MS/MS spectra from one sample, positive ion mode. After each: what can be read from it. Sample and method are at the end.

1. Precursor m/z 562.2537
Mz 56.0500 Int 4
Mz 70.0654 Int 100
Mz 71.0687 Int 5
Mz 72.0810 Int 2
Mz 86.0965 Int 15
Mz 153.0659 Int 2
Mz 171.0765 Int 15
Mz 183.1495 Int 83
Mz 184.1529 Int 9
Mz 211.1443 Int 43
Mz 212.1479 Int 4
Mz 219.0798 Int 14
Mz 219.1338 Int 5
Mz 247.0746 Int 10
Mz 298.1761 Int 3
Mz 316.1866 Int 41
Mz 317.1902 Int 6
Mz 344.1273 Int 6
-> Likely formula C23H39N5O9S ([M+H]+, ion C23H40N5O9S+). Elutes at 139 s.
Peak assignments: 344.1273 C14H22N3O5S+; 316.1866 C14H26N3O5+; 219.1338 C9H19N2O4+; 211.1443 C11H19N2O2+; 183.1495 C10H19N2O+; 171.0765 C7H11N2O3+; 86.0965 C5H12N+; 70.0654 C4H8N+
Structure candidates for C23H39N5O9S [M+H]+, most likely first: CSCCC(NC(=O)C(N)CC(=O)O)C(=O)N1CCCC1C(=O)NC(CC(C)C)C(=O)NC(CO)C(=O)O (in silico) 0.11; not listed 0.89

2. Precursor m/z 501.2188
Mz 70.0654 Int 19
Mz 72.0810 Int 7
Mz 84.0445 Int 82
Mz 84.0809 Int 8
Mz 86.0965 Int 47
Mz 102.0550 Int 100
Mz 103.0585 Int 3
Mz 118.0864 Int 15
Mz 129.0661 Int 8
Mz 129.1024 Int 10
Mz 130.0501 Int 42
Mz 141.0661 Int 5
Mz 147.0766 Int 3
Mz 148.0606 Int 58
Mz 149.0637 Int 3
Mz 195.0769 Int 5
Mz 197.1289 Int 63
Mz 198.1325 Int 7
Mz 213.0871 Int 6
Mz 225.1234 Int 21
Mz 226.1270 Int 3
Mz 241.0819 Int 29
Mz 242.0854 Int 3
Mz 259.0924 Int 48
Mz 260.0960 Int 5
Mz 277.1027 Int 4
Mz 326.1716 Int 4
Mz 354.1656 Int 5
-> Likely formula C21H32N4O10 ([M+H]+, ion C21H33N4O10+). Elutes at 140 s.
Peak assignments: 354.1656 C16H24N3O6+; 326.1716 C15H24N3O5+; 259.0924 C10H15N2O6+; 241.0819 C10H13N2O5+; 225.1234 C11H17N2O3+; 213.0871 C9H13N2O4+; 197.1289 C10H17N2O2+; 195.0769 C9H11N2O3+; 148.0606 C5H10NO4+; 141.0661 C6H9N2O2+; 130.0501 C5H8NO3+; 129.1024 C6H13N2O+; 129.0661 C5H9N2O2+; 118.0864 C5H12NO2+; 102.0550 C4H8NO2+; 86.0965 C5H12N+; 84.0809 C5H10N+; 84.0445 C4H6NO+; 72.0810 C4H10N+; 70.0654 C4H8N+
Structure candidates for C21H32N4O10 [M+H]+, most likely first: CC(C)CC(NC(=O)C1CCC(=O)N1)C(=O)NC(CCC(=O)O)C(=O)NC(CCC(=O)O)C(=O)O (in silico) 0.13; CCC(C)C(NC(=O)C1CCC(=O)N1)C(=O)NC(CCC(=O)O)C(=O)NC(CCC(=O)O)C(=O)O (in silico) 0.05; not listed 0.82

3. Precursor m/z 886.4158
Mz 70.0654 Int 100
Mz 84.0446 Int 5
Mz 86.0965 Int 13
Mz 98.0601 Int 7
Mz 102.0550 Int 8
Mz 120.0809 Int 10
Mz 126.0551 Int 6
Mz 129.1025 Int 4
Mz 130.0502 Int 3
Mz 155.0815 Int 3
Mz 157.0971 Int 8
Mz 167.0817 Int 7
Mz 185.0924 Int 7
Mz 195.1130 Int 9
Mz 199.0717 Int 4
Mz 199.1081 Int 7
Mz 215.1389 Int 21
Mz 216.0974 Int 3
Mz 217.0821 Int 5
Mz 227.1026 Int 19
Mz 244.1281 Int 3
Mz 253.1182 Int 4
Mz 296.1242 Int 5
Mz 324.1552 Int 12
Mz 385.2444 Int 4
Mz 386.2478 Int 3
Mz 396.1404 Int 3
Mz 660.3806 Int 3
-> Ion formula probably C37H60N9O16+. Another ion of the same compound would help confirm this. Elutes at 140 s.
Peak assignments: 324.1552 C15H22N3O5+; 296.1242 C13H18N3O5+; 253.1182 C12H17N2O4+; 227.1026 C10H15N2O4+; 217.0821 C8H13N2O5+; 215.1389 C10H19N2O3+; 199.1081 C9H15N2O3+; 199.0717 C8H11N2O4+; 195.1130 C10H15N2O2+; 185.0924 C8H13N2O3+; 167.0817 C8H11N2O2+; 157.0971 C7H13N2O2+; 129.1025 C6H13N2O+; 126.0551 C6H8NO2+; 120.0809 C8H10N+; 102.0550 C4H8NO2+; 98.0601 C5H8NO+; 86.0965 C5H12N+; 84.0446 C4H6NO+; 70.0654 C4H8N+

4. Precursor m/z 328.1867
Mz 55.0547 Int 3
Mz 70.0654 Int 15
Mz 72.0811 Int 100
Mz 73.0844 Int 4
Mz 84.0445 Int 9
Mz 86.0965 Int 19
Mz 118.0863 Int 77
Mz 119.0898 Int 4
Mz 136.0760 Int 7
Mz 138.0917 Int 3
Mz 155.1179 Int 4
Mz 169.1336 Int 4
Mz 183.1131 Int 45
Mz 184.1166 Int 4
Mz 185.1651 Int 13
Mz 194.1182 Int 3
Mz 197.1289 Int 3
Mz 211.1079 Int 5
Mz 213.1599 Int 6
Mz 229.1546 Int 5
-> Likely formula C15H25N3O5 ([M+H]+, ion C15H26N3O5+). Elutes at 140 s.
Peak assignments: 229.1546 C11H21N2O3+ (loss of C4H5NO2); 213.1599 C11H21N2O2+; 211.1079 C10H15N2O3+; 185.1651 C10H21N2O+; 183.1131 C9H15N2O2+; 169.1336 C9H17N2O+; 136.0760 C8H10NO+; 118.0863 C5H12NO2+; 86.0965 C5H12N+; 84.0445 C4H6NO+; 72.0811 C4H10N+; 70.0654 C4H8N+
Structure candidates, most likely first: CC(C)C(NC(=O)C(NC(=O)C1CCC(=O)N1)C(C)C)C(=O)O as [M+H]+ (in silico) 0.19; Glu-Val-Val, CC(C)C(NC(=O)C(NC(=O)C(N)CCC(=O)O)C(C)C)C(=O)O as [M+H-H2O]+ 0.11; not listed 0.70

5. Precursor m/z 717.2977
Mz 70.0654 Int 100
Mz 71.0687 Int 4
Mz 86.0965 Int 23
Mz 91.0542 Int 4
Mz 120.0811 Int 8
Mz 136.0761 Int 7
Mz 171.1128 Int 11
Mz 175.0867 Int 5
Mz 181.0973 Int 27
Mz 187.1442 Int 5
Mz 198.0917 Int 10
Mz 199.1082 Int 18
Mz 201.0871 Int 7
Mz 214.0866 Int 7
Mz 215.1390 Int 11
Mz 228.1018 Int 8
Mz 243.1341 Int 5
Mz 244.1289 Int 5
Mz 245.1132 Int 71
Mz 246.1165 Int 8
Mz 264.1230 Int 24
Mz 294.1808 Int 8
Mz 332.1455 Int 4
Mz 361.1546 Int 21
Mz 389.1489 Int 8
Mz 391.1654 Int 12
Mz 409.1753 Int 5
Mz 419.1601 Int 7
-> Likely formula C34H44N4O13 ([M+H]+, ion C34H45N4O13+). Elutes at 140 s.
Peak assignments: 419.1601 C24H23N2O5+; 409.1753 C23H25N2O5+; 391.1654 C23H23N2O4+; 389.1489 C23H21N2O4+; 361.1546 C22H21N2O3+; 332.1455 C13H22N3O7+; 294.1808 C15H24N3O3+; 264.1230 C14H18NO4+; 245.1132 C10H17N2O5+; 244.1289 C10H18N3O4+; 243.1341 C11H19N2O4+; 228.1018 C14H14NO2+; 215.1390 C10H19N2O3+; 214.0866 C13H12NO2+; 201.0871 C8H13N2O4+; 199.1082 C9H15N2O3+; 198.0917 C13H12NO+; 187.1442 C9H19N2O2+; 181.0973 C9H13N2O2+; 175.0867 C10H11N2O+; 171.1128 C8H15N2O2+; 136.0761 C8H10NO+; 120.0811 C8H10N+; 91.0542 C7H7+; 86.0965 C5H12N+; 70.0654 C4H8N+
Structure candidates for C34H44N4O13 [M+H]+, most likely first: O=C(O)CCC(NC(=O)C1CCCN1C(=O)C(Cc1ccc(O)cc1)NC(=O)C(Cc1ccccc1)NCC(=O)C(O)C(O)C(O)CO)C(=O)O (in silico) 0.16; not listed 0.84

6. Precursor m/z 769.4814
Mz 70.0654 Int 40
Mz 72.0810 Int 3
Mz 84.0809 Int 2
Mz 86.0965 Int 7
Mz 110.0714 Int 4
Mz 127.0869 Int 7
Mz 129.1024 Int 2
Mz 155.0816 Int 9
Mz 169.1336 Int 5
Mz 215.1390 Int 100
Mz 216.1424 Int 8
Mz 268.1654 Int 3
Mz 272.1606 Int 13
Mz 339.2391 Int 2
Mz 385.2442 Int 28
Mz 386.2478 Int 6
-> Ion formula probably C36H65N8O10+. Elutes at 142 s.
Peak assignments: 272.1606 C12H22N3O4+; 215.1390 C10H19N2O3+; 169.1336 C9H17N2O+; 155.0816 C7H11N2O2+; 127.0869 C6H11N2O+; 110.0714 C5H8N3+; 86.0965 C5H12N+; 70.0654 C4H8N+
Structure candidates for C18H32N4O5 [2M+H]+, most likely first: CC(C)CC(N)C(=O)NCC(=O)N1CCCC1C(=O)NC(C(=O)O)C(C)C (in silico) 0.15; not listed 0.85

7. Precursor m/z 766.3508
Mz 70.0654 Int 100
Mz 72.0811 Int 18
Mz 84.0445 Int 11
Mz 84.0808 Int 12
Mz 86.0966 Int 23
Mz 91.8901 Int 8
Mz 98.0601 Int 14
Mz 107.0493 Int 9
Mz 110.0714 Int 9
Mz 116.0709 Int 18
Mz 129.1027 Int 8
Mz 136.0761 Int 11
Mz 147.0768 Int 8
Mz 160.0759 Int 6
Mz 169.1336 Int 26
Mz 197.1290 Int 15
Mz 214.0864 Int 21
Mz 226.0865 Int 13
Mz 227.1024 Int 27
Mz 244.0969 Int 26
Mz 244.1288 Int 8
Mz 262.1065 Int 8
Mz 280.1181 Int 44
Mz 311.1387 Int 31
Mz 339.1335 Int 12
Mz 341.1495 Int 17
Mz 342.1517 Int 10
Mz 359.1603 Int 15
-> Likely formula C35H51N5O14 ([M+H]+, ion C35H52N5O14+). Elutes at 142 s.
Peak assignments: 359.1603 C19H23N2O5+; 342.1517 C11H24N3O9+; 341.1495 C19H21N2O4+; 339.1335 C19H19N2O4+; 311.1387 C18H19N2O3+; 280.1181 C14H18NO5+; 244.1288 C10H18N3O4+; 244.0969 C14H14NO3+; 227.1024 C10H15N2O4+; 226.0865 C14H12NO2+; 214.0864 C13H12NO2+; 197.1290 C10H17N2O2+; 169.1336 C9H17N2O+; 160.0759 C10H10NO+; 147.0768 C5H11N2O3+; 136.0761 C8H10NO+; 129.1027 C6H13N2O+; 116.0709 C5H10NO2+; 110.0714 C5H8N3+; 107.0493 C7H7O+; 98.0601 C5H8NO+; 86.0966 C5H12N+; 84.0808 C5H10N+; 84.0445 C4H6NO+; 72.0811 C4H10N+; 70.0654 C4H8N+
Structure candidates for C35H51N5O14 [M+H]+, most likely first: CC(C)C(NC(=O)C1CCCN1C(=O)C(Cc1ccc(O)cc1)NCC(=O)C(O)C(O)C(O)CO)C(=O)NC(CCC(=O)O)C(=O)N1CCCC1C(=O)O (in silico) 0.19; not listed 0.81

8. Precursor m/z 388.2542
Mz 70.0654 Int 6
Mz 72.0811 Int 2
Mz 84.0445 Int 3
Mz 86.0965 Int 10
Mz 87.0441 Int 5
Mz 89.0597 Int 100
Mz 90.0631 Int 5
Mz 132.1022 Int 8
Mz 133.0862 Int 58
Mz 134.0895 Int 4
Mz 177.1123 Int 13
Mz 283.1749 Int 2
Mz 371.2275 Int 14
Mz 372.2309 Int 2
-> Likely Octaethylene glycol, OCCOCCOCCOCCOCCOCCOCCOCCO (C16H34O9, [M+NH4]+). Likely class: Organooxygen compounds. Elutes at 143 s.
Peak assignments: 371.2275 C16H35O9+ (loss of NH3); 177.1123 C8H17O4+ (*CCOCCOCCOCCO); 133.0862 C6H13O3+ (*CCOCCOCCO); 89.0597 C4H9O2+ (*CCOCCO); 87.0441 C4H7O2+
Structure candidates for C16H34O9 [M+NH4]+, most likely first: Octaethylene glycol, OCCOCCOCCOCCOCCOCCOCCOCCO 0.89; not listed 0.11

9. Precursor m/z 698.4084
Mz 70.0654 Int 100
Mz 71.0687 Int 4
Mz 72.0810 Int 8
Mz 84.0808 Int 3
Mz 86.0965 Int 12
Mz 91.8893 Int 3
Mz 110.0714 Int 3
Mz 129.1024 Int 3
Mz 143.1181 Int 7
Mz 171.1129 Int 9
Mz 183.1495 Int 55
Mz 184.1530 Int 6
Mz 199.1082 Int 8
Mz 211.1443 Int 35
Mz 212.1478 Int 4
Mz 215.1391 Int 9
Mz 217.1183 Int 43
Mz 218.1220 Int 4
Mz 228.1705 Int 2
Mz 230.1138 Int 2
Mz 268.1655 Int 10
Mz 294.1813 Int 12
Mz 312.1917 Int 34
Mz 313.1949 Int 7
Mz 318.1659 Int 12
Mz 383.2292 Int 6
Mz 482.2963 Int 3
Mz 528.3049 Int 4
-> Likely formula C32H55N7O10 ([M+H]+, ion C32H56N7O10+). Elutes at 144 s.
Peak assignments: 383.2292 C18H31N4O5+; 318.1659 C13H24N3O6+; 312.1917 C15H26N3O4+; 294.1813 C15H24N3O3+; 268.1655 C13H22N3O3+; 217.1183 C9H17N2O4+; 215.1391 C10H19N2O3+; 211.1443 C11H19N2O2+; 199.1082 C9H15N2O3+; 183.1495 C10H19N2O+; 171.1129 C8H15N2O2+; 143.1181 C7H15N2O+; 86.0965 C5H12N+; 72.0810 C4H10N+; 70.0654 C4H8N+

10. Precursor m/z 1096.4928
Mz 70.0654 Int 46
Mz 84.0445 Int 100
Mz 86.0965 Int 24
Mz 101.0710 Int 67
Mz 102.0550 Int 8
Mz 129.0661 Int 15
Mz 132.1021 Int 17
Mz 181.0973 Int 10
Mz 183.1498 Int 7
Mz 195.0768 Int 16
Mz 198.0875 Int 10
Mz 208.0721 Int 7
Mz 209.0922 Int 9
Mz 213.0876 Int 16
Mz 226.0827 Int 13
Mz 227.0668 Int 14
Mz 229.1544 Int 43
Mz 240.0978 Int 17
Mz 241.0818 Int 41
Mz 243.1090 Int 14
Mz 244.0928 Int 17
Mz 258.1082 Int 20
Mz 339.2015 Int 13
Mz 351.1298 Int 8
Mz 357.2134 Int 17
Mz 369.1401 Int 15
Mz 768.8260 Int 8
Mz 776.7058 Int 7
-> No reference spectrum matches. Formula: undetermined. Fragments with one fitting formula: 132.1021 C6H14NO2+, 129.0661 C5H9N2O2+, 102.0550 C4H8NO2+, 101.0710 C4H9N2O+, 86.0965 C5H12N+, 84.0445 C4H6NO+, 70.0654 C4H8N+. Commonly read as 86.0965 (leucine or isoleucine immonium), 84.0445 (glutamate or glutamine fragment), 70.0654 (proline immonium), though other structures fit. Elutes at 144 s.

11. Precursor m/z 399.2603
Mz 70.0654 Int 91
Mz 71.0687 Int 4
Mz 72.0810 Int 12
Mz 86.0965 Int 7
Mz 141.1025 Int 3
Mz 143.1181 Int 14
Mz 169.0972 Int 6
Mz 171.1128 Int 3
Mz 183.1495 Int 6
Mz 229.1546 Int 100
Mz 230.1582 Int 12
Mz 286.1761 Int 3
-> [M+H]+ of C19H34N4O5; a weak lead is CCC(C)C(NC(=O)C1CCCN1C(=O)C(NC(=O)C(C)N)C(C)C)C(=O)O or something close to it. Elutes at 144 s.
Peak assignments: 229.1546 C11H21N2O3+; 183.1495 C10H19N2O+; 169.0972 C8H13N2O2+; 143.1181 C7H15N2O+; 86.0965 C5H12N+; 72.0810 C4H10N+; 70.0654 C4H8N+
Structure candidates for C19H34N4O5 [M+H]+, most likely first: CCC(C)C(NC(=O)C1CCCN1C(=O)C(NC(=O)C(C)N)C(C)C)C(=O)O 0.36; CC(C)CC(NC(=O)C1CCCN1C(=O)C(NC(=O)C(C)N)C(C)C)C(=O)O (in silico) 0.03; not listed 0.61

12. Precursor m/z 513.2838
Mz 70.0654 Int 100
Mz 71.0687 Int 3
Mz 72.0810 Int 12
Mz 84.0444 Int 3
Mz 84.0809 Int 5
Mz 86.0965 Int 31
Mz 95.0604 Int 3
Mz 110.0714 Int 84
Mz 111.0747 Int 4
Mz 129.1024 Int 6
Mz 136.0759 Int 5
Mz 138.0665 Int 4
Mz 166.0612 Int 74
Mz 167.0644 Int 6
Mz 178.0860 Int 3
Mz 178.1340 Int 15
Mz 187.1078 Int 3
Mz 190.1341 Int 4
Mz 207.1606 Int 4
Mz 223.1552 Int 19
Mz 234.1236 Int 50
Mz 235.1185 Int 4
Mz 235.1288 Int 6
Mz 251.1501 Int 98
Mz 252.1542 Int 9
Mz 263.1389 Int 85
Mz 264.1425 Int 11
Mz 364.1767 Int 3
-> [M+H]+ of C26H36N6O5; a weak lead is Angiotensin I/II (5-8), CCC(C)C(N)C(=O)NC(Cc1cnc[nH]1)C(=O)N1CCCC1C(=O)NC(Cc1ccccc1)C(=O)O or something close to it. Likely class: Polypeptides. Elutes at 144 s.
Peak assignments: 263.1389 C14H19N2O3+; 251.1501 C12H19N4O2+; 234.1236 C12H16N3O2+; 223.1552 C11H19N4O+; 178.1340 C10H16N3+; 166.0612 C7H8N3O2+; 136.0759 C8H10NO+; 129.1024 C6H13N2O+; 110.0714 C5H8N3+; 86.0965 C5H12N+; 84.0809 C5H10N+; 72.0810 C4H10N+; 70.0654 C4H8N+
Structure candidates for C26H36N6O5 [M+H]+, most likely first: Angiotensin I/II (5-8), CCC(C)C(N)C(=O)NC(Cc1cnc[nH]1)C(=O)N1CCCC1C(=O)NC(Cc1ccccc1)C(=O)O 0.52; CC(C)CC(N)C(=O)NC(Cc1cnc[nH]1)C(=O)N1CCCC1C(=O)NC(Cc1ccccc1)C(=O)O (in silico) 0.05; not listed 0.43

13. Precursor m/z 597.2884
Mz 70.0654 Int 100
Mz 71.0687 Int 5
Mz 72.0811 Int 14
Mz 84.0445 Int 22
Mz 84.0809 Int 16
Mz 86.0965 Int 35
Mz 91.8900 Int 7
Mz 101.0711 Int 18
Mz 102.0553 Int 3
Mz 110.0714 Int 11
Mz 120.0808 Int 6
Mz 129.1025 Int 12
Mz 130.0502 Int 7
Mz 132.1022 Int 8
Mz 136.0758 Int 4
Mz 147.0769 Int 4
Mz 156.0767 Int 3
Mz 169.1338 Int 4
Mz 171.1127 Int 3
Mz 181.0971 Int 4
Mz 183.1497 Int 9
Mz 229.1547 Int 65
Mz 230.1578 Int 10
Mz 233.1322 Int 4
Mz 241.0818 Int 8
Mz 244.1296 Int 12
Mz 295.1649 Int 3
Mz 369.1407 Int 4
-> Likely formula C26H40N6O10 ([M+H]+, ion C26H41N6O10+). Elutes at 145 s.
Peak assignments: 369.1407 C15H21N4O7+; 244.1296 C10H18N3O4+; 241.0818 C10H13N2O5+; 233.1322 C18H17+; 229.1547 C11H21N2O3+; 183.1497 C10H19N2O+; 147.0769 C5H11N2O3+; 136.0758 C8H10NO+; 132.1022 C6H14NO2+; 130.0502 C5H8NO3+; 129.1025 C6H13N2O+; 120.0808 C8H10N+; 110.0714 C5H8N3+; 101.0711 C4H9N2O+; 86.0965 C5H12N+; 84.0809 C5H10N+; 84.0445 C4H6NO+; 72.0811 C4H10N+; 70.0654 C4H8N+

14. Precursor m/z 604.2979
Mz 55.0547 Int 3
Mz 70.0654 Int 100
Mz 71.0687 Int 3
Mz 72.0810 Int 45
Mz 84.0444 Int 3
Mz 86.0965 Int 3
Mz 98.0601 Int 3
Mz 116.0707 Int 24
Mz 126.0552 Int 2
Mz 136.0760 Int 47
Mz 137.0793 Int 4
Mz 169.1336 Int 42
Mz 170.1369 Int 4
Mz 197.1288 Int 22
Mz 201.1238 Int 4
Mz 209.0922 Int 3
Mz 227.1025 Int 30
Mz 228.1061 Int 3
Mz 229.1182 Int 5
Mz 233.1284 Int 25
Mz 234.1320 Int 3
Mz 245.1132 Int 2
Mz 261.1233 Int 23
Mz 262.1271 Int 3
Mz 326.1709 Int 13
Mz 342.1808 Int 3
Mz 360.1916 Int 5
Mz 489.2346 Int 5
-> [M+H]+ of C29H41N5O9; probably beta-casochemotide-1, CC(C)C(NC(=O)C1CCCN1C(=O)C(N)Cc1ccc(O)cc1)C(=O)NC(CCC(=O)O)C(=O)N1CCCC1C(=O)O or a near isomer. Likely class: Polypeptides. Elutes at 145 s.
Peak assignments: 489.2346 C24H33N4O7+; 360.1916 C19H26N3O4+; 326.1709 C15H24N3O5+; 261.1233 C14H17N2O3+; 233.1284 C13H17N2O2+; 229.1182 C10H17N2O4+; 227.1025 C10H15N2O4+; 201.1238 C9H17N2O3+; 197.1288 C10H17N2O2+; 169.1336 C9H17N2O+; 136.0760 C8H10NO+; 116.0707 C5H10NO2+; 72.0810 C4H10N+; 70.0654 C4H8N+
Structure candidates for C29H41N5O9 [M+H]+, most likely first: beta-casochemotide-1, CC(C)C(NC(=O)C1CCCN1C(=O)C(N)Cc1ccc(O)cc1)C(=O)NC(CCC(=O)O)C(=O)N1CCCC1C(=O)O 0.77; not listed 0.23

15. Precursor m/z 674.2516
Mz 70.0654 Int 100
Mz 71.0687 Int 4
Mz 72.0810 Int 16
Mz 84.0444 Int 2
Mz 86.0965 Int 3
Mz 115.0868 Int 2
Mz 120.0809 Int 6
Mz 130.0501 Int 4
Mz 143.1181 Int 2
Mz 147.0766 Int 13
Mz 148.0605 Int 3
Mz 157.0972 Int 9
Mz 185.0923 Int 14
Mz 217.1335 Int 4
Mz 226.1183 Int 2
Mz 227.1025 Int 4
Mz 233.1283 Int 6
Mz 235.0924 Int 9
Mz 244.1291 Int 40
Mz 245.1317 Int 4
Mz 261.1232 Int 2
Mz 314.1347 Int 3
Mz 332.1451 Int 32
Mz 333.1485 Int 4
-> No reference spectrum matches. Formula candidates: C27H40N5O15+ 0.12. Fragments with one fitting formula: 157.0972 C7H13N2O2+, 147.0766 C5H11N2O3+, 120.0809 C8H10N+, 72.0810 C4H10N+, 70.0654 C4H8N+. Commonly read as 70.0654 (proline immonium), though other structures fit. Elutes at 146 s.

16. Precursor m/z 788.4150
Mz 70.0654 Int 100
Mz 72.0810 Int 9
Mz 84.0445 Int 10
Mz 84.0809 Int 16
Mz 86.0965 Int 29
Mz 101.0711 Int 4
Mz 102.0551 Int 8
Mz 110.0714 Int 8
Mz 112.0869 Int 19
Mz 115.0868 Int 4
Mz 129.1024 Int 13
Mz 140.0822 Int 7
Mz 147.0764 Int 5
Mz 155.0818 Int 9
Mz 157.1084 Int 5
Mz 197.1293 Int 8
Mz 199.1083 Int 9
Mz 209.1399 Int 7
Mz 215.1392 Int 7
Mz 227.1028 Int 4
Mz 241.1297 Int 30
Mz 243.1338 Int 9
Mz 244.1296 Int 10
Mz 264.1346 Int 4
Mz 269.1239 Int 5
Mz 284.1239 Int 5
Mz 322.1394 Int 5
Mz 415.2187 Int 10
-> Ion formula probably C33H58N9O13+. Elutes at 147 s.
Peak assignments: 322.1394 C15H20N3O5+; 284.1239 C12H18N3O5+; 264.1346 C13H18N3O3+; 244.1296 C10H18N3O4+; 241.1297 C10H17N4O3+; 227.1028 C10H15N2O4+; 215.1392 C10H19N2O3+; 209.1399 C10H17N4O+; 199.1083 C9H15N2O3+; 197.1293 C10H17N2O2+; 157.1084 C6H13N4O+; 155.0818 C7H11N2O2+; 147.0764 C5H11N2O3+; 140.0822 C6H10N3O+; 129.1024 C6H13N2O+; 115.0868 C5H11N2O+; 112.0869 C5H10N3+; 110.0714 C5H8N3+; 102.0551 C4H8NO2+; 101.0711 C4H9N2O+; 86.0965 C5H12N+; 84.0809 C5H10N+; 84.0445 C4H6NO+; 72.0810 C4H10N+; 70.0654 C4H8N+

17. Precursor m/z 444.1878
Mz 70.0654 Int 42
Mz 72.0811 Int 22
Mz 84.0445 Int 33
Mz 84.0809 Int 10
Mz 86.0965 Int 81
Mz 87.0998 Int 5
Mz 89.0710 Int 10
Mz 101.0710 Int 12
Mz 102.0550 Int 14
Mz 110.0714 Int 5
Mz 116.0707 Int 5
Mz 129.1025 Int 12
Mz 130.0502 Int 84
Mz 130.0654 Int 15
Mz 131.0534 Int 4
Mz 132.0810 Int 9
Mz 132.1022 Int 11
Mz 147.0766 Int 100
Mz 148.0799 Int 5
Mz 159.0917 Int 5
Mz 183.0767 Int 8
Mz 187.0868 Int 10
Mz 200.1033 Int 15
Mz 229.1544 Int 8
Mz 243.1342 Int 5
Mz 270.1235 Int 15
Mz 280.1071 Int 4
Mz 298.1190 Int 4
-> Likely formula C21H25N5O6 ([M+H]+, ion C21H26N5O6+). Elutes at 149 s.
Peak assignments: 298.1190 C16H16N3O3+; 270.1235 C15H16N3O2+; 243.1342 C11H19N2O4+; 229.1544 C11H21N2O3+; 200.1033 C8H14N3O3+; 187.0868 C11H11N2O+; 183.0767 C8H11N2O3+; 159.0917 C10H11N2+; 147.0766 C5H11N2O3+; 132.1022 C6H14NO2+; 132.0810 C9H10N+; 130.0654 C9H8N+; 130.0502 C5H8NO3+; 129.1025 C6H13N2O+; 116.0707 C5H10NO2+; 110.0714 C5H8N3+; 102.0550 C4H8NO2+; 101.0710 C4H9N2O+; 89.0710 C3H9N2O+; 86.0965 C5H12N+; 84.0809 C5H10N+; 84.0445 C4H6NO+; 72.0811 C4H10N+; 70.0654 C4H8N+
Structure candidates for C21H25N5O6 [M+H]+, most likely first: NC(=O)CCC(NC(=O)C(Cc1c[nH]c2ccccc12)NC(=O)C1CCC(=O)N1)C(=O)O (in silico) 0.12; CC=C(NC(=O)C(Cc1c[nH]c2ccccc12)NC=O)C(=O)NC(CCC(N)=O)C(=O)O (in silico) 0.03; not listed 0.85

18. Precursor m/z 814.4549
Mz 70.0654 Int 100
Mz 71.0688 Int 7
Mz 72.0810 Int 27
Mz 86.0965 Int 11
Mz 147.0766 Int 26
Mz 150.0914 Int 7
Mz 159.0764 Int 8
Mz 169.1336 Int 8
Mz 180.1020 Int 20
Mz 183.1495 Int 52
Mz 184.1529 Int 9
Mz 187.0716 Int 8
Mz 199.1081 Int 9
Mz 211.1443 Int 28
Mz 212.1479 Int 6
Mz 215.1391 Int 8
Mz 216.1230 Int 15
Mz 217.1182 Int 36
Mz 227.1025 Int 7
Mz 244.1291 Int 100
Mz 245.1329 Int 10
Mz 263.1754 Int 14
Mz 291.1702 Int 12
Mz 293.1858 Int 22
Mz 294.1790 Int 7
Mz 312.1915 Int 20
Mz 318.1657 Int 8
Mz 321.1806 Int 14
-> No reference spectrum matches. Formula: undetermined. Fragments with one fitting formula: 169.1336 C9H17N2O+, 159.0764 C6H11N2O3+, 150.0914 C9H12NO+, 147.0766 C5H11N2O3+, 86.0965 C5H12N+, 72.0810 C4H10N+, 70.0654 C4H8N+. Commonly read as 70.0654 (proline immonium), though other structures fit. Elutes at 149 s.

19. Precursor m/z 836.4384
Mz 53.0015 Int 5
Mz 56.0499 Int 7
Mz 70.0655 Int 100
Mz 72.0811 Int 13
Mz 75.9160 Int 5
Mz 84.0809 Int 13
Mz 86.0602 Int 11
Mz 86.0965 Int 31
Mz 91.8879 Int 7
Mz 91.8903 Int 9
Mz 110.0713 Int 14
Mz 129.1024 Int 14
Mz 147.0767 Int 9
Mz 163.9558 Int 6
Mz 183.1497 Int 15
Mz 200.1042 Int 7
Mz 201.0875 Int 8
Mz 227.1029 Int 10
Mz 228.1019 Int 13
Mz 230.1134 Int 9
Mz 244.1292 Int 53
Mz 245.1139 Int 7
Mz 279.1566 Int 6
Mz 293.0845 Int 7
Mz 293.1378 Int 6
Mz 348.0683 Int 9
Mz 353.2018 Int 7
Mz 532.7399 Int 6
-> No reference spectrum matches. Formula: undetermined. Fragments with one fitting formula: 147.0767 C5H11N2O3+, 129.1024 C6H13N2O+, 110.0713 C5H8N3+, 86.0965 C5H12N+, 86.0602 C4H8NO+, 84.0809 C5H10N+, 72.0811 C4H10N+, 70.0655 C4H8N+, 56.0499 C3H6N+. Commonly read as 86.0965 (leucine or isoleucine immonium), 70.0655 (proline immonium), though other structures fit. Elutes at 150 s.

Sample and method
MS platform: Q Exactive
Run type: blank
Title: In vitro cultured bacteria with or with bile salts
Keywords: Bile acids, Mono-culture
